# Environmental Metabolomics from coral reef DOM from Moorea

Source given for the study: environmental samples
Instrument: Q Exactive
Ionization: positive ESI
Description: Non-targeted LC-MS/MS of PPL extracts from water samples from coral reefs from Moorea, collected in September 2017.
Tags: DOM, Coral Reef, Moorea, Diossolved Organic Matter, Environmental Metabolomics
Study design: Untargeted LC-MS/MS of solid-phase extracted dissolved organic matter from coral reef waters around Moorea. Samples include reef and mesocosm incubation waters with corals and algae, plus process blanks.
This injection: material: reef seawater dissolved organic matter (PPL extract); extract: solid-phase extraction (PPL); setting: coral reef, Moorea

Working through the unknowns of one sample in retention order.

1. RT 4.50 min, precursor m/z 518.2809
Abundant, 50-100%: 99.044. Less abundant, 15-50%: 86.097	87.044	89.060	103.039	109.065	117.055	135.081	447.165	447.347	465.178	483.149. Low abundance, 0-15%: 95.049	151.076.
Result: Likely formula C21H40O13 ([M+NH4]+, ion C21H44NO13+). A better scan would help confirm this. Estimated probability 0.89.
Annotated peaks: 87.044 C4H7O2+; 89.060 C4H9O2+; 95.049 C6H7O+; 99.044 C5H7O2+; 103.039 C4H7O3+; 109.065 C7H9O+; 117.055 C5H9O3+; 135.081 C9H11O+; 151.076 C9H11O2+

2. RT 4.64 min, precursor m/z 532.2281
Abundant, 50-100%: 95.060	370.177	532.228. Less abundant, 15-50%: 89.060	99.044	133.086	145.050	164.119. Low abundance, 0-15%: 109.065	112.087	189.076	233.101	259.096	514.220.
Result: Losses from the precursor: C6H10O5 to 370.177. By mass alone: 164.119 C9H14N3+, 145.050 C6H9O4+, 133.086 C6H13O3+, 112.087 C5H10N3+, 109.065 C7H9O+, 99.044 C5H7O2+, 95.060 C5H7N2+, 89.060 C4H9O2+. Commonly read as 133.086 (polyethylene glycol unit), 89.060 (polyethylene glycol unit), though other structures fit. Candidate ion formulas, none certain: C26H34N3O9+ (94% of fragment height).

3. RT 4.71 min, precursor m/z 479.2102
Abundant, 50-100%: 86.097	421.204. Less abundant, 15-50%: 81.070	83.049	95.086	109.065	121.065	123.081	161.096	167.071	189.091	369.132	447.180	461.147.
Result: By mass alone: 167.071 C9H11O3+, 123.081 C8H11O+, 121.065 C8H9O+, 109.065 C7H9O+, 95.086 C7H11+, 86.097 C5H12N+, 83.049 C5H7O+, 81.070 C6H9+. Commonly read as 86.097 (leucine or isoleucine immonium), though other structures fit.

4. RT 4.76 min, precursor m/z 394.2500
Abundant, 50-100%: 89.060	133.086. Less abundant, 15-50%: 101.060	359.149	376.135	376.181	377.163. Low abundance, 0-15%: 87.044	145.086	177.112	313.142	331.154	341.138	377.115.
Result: By mass alone: 145.086 C7H13O3+, 133.086 C6H13O3+, 101.060 C5H9O2+, 89.060 C4H9O2+, 87.044 C4H7O2+. Commonly read as 133.086 (polyethylene glycol unit), 89.060 (polyethylene glycol unit), though other structures fit.

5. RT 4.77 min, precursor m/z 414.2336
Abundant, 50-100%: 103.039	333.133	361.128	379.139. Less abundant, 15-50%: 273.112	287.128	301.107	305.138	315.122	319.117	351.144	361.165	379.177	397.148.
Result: By mass alone: 103.039 C4H7O3+.

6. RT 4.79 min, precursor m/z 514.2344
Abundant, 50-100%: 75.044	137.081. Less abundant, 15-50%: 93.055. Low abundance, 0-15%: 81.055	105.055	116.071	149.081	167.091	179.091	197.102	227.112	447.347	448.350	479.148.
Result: Best ion formula, uncertain: C17H40NO16+. Estimated probability 0.67.
Annotated peaks: 75.044 C3H7O2+; 93.055 C3H9O3+; 137.081 C5H13O4+; 149.081 C6H13O4+; 167.091 C6H15O5+; 197.102 C7H17O6+

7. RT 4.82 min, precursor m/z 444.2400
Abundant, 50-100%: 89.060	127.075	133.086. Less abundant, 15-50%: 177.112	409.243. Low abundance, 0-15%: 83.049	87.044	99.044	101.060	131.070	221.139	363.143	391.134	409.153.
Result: By mass alone: 133.086 C6H13O3+, 131.070 C6H11O3+, 127.075 C7H11O2+, 101.060 C5H9O2+, 89.060 C4H9O2+, 87.044 C4H7O2+, 83.049 C5H7O+. Commonly read as 133.086 (polyethylene glycol unit), 89.060 (polyethylene glycol unit), though other structures fit.

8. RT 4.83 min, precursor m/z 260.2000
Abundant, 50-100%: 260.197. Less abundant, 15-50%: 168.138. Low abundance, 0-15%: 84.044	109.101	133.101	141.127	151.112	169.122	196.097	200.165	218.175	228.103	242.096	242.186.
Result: By mass alone: 168.138 C10H18NO+, 151.112 C10H15O+, 141.127 C9H17O+, 133.101 C10H13+, 109.101 C8H13+, 84.044 C4H6NO+. Commonly read as 84.044 (glutamate or glutamine fragment), though other structures fit.

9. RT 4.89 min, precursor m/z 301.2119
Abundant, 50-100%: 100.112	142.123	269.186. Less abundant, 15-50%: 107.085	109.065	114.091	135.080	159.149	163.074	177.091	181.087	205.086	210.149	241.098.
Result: Likely formula C15H28N2O4 ([M+H]+, ion C15H29N2O4+). Estimated probability 0.87.
Annotated peaks: 100.112 C6H14N+; 107.085 C8H11+ loss of C7H18N2O4; 109.065 C7H9O+ loss of C8H20N2O3; 114.091 C6H12NO+ loss of C9H17NO3; 135.080 C9H11O+ loss of C6H18N2O3; 142.123 C8H16NO+ loss of C7H13NO3; 159.149 C8H19N2O+ loss of C7H10O3; 210.149 C12H20NO2+ loss of C3H9NO2; 269.186 C14H25N2O3+ loss of CH4O

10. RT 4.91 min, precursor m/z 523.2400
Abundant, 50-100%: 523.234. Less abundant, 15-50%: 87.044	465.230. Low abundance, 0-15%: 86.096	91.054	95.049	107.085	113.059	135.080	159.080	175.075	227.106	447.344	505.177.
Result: By mass alone: 159.080 C11H11O+, 135.080 C9H11O+, 113.059 C6H9O2+, 95.049 C6H7O+, 91.054 C7H7+, 87.044 C4H7O2+, 86.096 C5H12N+. Commonly read as 91.054 (benzyl or tropylium), 86.096 (leucine or isoleucine immonium), though other structures fit.

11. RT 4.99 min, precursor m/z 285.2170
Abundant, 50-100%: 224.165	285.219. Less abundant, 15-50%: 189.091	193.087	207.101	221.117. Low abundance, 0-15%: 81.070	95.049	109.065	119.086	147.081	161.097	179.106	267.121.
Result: Candidate ion formulas, none certain: C15H29N2O3+ (60% of fragment height). The first would be C15H28N2O3 as [M+H]+. Under C15H29N2O3+: fragments: 224.165 C13H22NO2+, 147.081 C10H11O+, 119.086 C9H11+, 109.065 C7H9O+, 95.049 C6H7O+, 81.070 C6H9+.

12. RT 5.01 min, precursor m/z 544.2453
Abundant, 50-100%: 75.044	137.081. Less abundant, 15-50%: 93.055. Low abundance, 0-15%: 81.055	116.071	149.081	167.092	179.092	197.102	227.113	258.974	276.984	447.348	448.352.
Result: By mass alone: 167.092 C6H15O5+, 149.081 C6H13O4+, 137.081 C5H13O4+, 93.055 C3H9O3+, 75.044 C3H7O2+.

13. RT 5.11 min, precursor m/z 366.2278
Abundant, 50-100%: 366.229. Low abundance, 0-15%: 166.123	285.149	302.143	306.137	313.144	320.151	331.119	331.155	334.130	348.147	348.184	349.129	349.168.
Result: Best ion formula, uncertain: C20H32NO5+. This ion alone may not settle the call.

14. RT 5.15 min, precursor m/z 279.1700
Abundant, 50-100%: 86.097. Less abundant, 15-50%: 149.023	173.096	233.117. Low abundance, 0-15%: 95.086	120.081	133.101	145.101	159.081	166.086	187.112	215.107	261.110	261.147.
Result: Likely formula C15H22N2O3 ([M+H]+, ion C15H23N2O3+). A better scan would help confirm this. Estimated probability 0.83.
Structure candidates for C15H22N2O3 [M+H]+, most likely first: H-Leu-Phe-OH, CC(C)CC(N)C(=O)NC(Cc1ccccc1)C(=O)O 22%; H-Ile-Phe, CCC(C)C(N)C(=O)NC(Cc1ccccc1)C(=O)O 6%; other 72%
Annotated peaks: 86.097 C5H12N+ loss of C10H11NO3; 95.086 C7H11+ loss of C8H12N2O3; 120.081 C8H10N+ loss of C7H13NO3; 133.101 C10H13+ loss of C5H10N2O3; 145.101 C11H13+ loss of C4H10N2O3; 149.023 C8H5O3+ loss of C7H18N2; 159.081 C11H11O+ loss of C4H12N2O2; 166.086 C9H12NO2+ loss of C6H11NO; 173.096 C12H13O+ loss of C3H10N2O2; 187.112 C13H15O+ loss of C2H8N2O2; 215.107 C14H15O2+ loss of CH8N2O; 233.117 C14H17O3+ loss of CH6N2

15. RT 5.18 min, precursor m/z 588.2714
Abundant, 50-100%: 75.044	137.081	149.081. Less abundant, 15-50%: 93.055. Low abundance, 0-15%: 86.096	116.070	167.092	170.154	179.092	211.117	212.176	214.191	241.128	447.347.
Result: By mass alone: 170.154 C10H20NO+, 149.081 C6H13O4+, 137.081 C5H13O4+, 116.070 C5H10NO2+, 93.055 C3H9O3+, 86.096 C5H12N+, 75.044 C3H7O2+.

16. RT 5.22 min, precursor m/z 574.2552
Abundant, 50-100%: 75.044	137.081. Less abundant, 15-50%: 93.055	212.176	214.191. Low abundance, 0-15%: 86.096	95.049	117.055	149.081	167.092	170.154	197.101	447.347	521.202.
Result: By mass alone: 170.154 C10H20NO+, 167.092 C6H15O5+, 149.081 C6H13O4+, 137.081 C5H13O4+, 117.055 C5H9O3+, 93.055 C3H9O3+, 86.096 C5H12N+, 75.044 C3H7O2+. Candidate ion formulas, none certain: C32H36N3O7+ (85% of fragment height).

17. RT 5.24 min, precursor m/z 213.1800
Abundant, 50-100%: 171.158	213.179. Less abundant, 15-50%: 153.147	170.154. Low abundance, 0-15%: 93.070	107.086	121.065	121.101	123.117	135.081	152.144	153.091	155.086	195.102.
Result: Best ion formula, uncertain: C11H22N3O+. What was isolated is the M+1 isotope of that ion.

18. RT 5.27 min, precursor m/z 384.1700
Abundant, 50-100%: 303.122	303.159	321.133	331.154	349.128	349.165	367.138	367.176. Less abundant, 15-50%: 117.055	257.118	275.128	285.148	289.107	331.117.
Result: Likely metal adduct ion. Estimated probability 0.78.

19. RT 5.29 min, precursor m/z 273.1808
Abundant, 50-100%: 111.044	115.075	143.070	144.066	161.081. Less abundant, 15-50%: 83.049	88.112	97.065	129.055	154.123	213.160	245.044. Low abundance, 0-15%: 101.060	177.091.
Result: Best ion formula, uncertain: C13H25N2O4+. Estimated probability 0.53.
Annotated peaks: 83.049 C5H7O+ loss of C8H18N2O3; 88.112 C5H14N+ loss of C8H11NO4; 97.065 C6H9O+ loss of C7H16N2O3; 101.060 C5H9O2+ loss of C8H16N2O2; 111.044 C6H7O2+ loss of C7H18N2O2; 115.075 C6H11O2+ loss of C7H14N2O2; 129.055 C6H9O3+ loss of C7H16N2O; 143.070 C7H11O3+ loss of C6H14N2O; 144.066 C6H10NO3+ loss of C7H15NO; 154.123 C9H16NO+ loss of C4H9NO3; 161.081 C7H13O4+ loss of C6H12N2; 177.091 C11H13O2+ loss of C2H12N2O2; 213.160 C11H21N2O2+ loss of C2H4O2

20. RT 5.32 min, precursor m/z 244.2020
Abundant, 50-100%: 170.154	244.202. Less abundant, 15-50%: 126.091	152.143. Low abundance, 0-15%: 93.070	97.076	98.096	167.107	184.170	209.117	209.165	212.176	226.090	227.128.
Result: Likely formula C12H25N3O2 ([M+H]+, ion C12H26N3O2+). A better scan would help confirm this. Estimated probability 0.79.
Annotated peaks: 93.070 C7H9+ loss of C5H17N3O2; 97.076 C5H9N2+ loss of C7H17NO2; 98.096 C6H12N+ loss of C6H14N2O2; 126.091 C7H12NO+ loss of C5H14N2O; 152.143 C10H18N+ loss of C2H8N2O2; 170.154 C10H20NO+ loss of C2H6N2O; 184.170 C11H22NO+ loss of CH4N2O; 209.165 C12H21N2O+ loss of H2O + NH3; 212.176 C11H22N3O+ loss of CH4O; 244.202 C12H26N3O2+ precursor

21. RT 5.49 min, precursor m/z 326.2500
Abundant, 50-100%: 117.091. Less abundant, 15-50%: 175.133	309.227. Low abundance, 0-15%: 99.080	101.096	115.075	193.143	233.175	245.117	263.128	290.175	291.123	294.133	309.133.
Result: By mass alone: 117.091 C6H13O2+, 115.075 C6H11O2+, 99.080 C6H11O+.

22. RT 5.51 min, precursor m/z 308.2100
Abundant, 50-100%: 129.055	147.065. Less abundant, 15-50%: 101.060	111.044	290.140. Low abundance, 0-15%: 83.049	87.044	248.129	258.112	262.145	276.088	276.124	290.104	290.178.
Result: By mass alone: 101.060 C5H9O2+, 87.044 C4H7O2+, 83.049 C5H7O+.

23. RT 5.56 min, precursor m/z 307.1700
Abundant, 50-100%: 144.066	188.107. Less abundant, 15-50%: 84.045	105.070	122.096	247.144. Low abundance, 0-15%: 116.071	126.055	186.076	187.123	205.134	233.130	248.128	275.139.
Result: By mass alone: 144.066 C6H10NO3+, 122.096 C8H12N+, 105.070 C8H9+, 84.045 C4H6NO+. Commonly read as 84.045 (glutamate or glutamine fragment), though other structures fit.

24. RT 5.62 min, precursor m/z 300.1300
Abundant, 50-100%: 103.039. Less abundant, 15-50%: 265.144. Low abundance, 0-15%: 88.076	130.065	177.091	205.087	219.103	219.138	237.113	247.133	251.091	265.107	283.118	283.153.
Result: By mass alone: 103.039 C4H7O3+, 88.076 C4H10NO+.

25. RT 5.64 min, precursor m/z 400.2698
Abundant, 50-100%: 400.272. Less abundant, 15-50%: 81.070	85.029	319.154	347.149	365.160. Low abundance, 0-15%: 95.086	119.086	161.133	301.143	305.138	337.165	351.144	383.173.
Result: By mass alone: 161.133 C12H17+, 119.086 C9H11+, 95.086 C7H11+, 85.029 C4H5O2+, 81.070 C6H9+.

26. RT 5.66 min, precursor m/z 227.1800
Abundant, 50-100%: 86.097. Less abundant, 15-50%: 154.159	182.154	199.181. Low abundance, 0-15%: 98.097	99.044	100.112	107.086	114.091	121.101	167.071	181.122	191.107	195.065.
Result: No confident match or formula.

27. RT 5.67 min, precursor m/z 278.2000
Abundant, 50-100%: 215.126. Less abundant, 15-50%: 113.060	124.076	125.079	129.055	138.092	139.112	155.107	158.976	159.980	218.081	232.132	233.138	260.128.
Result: Not annotated.

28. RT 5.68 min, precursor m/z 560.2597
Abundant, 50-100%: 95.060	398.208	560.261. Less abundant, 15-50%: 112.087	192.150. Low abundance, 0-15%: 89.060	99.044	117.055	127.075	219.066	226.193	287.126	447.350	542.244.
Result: Losses from the precursor: C6H10O5 to 398.208. By mass alone: 112.087 C5H10N3+, 95.060 C5H7N2+.

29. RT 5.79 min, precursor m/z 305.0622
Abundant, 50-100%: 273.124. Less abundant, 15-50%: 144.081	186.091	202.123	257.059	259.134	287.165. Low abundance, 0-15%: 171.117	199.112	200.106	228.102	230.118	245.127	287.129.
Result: Best ion formula, uncertain: C11H17N2O4S2+. A better scan would help confirm this. Some main peaks are unassigned, so the spectrum may be mixed.
